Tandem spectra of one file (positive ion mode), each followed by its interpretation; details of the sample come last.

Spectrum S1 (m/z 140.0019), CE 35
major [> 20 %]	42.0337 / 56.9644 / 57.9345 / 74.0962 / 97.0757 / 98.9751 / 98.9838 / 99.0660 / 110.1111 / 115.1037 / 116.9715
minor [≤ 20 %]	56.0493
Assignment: Likely inorganic or metal-containing ion. A better scan would help confirm this. Confidence 0.78. tR 390 s.

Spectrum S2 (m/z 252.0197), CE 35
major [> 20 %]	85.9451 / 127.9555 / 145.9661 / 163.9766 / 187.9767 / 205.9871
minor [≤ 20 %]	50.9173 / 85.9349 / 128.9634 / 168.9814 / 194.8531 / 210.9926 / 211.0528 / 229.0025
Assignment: Likely inorganic or metal-containing ion. Confidence 0.80. tR 391 s.

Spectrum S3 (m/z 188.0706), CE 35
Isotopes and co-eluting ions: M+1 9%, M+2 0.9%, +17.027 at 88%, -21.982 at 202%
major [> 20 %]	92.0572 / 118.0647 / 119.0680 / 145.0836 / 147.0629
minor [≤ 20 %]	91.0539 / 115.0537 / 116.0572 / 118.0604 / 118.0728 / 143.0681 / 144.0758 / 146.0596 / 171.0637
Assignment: Neutral losses: C2H2O to 146.0596. The ion is C11H10NO2+. Much of the strong signal is not assigned to this ion. tR 391 s.

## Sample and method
Source: Homo sapiens
MS platform: Thermo Orbitrap Fusion Lumos Tribrid
Run details: material: bone marrow serum; clinical group: leukemia, short-term responder to CD19 CAR T therapy; treatment: CD19 CAR T cell therapy; time: day 28 after CAR T infusion; method: HILIC positive; outcome: Short term responders
Data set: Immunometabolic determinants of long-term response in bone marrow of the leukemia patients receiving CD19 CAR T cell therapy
